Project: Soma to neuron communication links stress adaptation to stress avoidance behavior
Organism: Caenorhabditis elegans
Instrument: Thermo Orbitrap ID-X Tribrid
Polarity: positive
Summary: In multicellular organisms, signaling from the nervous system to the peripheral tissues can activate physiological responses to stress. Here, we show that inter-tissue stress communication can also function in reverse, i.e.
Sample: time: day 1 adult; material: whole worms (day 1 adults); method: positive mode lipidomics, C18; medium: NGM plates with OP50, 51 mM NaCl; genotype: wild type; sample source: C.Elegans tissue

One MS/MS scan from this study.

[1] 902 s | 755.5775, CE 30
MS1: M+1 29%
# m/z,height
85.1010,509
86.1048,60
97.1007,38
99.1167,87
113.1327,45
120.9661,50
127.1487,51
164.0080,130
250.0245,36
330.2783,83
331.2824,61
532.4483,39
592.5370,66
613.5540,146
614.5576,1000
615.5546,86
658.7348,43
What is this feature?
Ion formula C43H81NO7P+; adduct and structure open. The selected precursor is its M+1 isotope peak.
